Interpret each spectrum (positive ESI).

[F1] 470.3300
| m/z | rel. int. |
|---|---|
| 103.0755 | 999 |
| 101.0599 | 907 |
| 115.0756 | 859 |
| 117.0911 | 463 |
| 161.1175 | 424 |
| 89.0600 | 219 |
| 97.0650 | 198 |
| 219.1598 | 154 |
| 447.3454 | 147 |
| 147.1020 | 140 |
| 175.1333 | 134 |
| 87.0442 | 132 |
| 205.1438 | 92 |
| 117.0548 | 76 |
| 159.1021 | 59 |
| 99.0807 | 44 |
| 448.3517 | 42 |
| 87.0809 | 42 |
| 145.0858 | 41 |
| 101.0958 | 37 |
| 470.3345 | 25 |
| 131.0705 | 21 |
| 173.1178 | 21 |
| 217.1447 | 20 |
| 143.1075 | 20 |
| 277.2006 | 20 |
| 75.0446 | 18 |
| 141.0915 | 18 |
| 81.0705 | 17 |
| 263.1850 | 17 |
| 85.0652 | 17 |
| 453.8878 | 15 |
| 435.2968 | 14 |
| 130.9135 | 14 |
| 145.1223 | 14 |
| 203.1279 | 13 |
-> By mass alone: 161.1175 C8H17O3+, 147.1020 C7H15O3+, 117.0911 C6H13O2+, 115.0756 C6H11O2+, 103.0755 C5H11O2+, 101.0599 C5H9O2+, 97.0650 C6H9O+, 89.0600 C4H9O2+. Ranked ion formulas (unconfirmed): C26H48NO4S+ (score 0.73, explains 93%). The first would be C26H47NO4S as [M+H]+. Eluted at 395 s.

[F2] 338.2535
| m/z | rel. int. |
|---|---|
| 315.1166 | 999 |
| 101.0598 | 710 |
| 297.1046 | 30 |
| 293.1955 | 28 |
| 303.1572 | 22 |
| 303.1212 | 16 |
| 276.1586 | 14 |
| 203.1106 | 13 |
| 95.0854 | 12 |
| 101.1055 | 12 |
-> Ion C16H36NO6+, likely [M+NH4]+ of C16H32O6; structure open. Much of the strong signal is not assigned to this ion. Eluted at 373 s.

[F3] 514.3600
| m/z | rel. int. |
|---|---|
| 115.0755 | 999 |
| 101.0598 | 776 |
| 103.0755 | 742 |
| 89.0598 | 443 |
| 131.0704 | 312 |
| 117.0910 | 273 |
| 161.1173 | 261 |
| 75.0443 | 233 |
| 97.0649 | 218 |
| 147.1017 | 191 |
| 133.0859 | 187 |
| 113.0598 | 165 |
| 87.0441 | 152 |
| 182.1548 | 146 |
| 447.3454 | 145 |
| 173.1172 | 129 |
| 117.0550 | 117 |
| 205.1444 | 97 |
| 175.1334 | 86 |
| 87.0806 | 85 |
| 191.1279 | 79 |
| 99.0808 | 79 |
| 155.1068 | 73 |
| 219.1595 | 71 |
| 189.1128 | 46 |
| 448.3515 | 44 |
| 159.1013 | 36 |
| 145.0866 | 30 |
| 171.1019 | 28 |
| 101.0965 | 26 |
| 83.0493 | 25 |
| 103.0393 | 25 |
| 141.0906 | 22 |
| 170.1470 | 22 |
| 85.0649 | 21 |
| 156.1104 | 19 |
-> By mass alone: 161.1173 C8H17O3+, 131.0704 C6H11O3+, 117.0910 C6H13O2+, 115.0755 C6H11O2+, 103.0755 C5H11O2+, 101.0598 C5H9O2+, 89.0598 C4H9O2+, 75.0443 C3H7O2+. Eluted at 399 s.

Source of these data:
Species: Pseudo-nitzschia subpacifica
Instrument: Q-Exactive
Extract: unfiltered
Material: culture dissolved organic matter
Project: Pseudonitzschia Metabolomes
Accession: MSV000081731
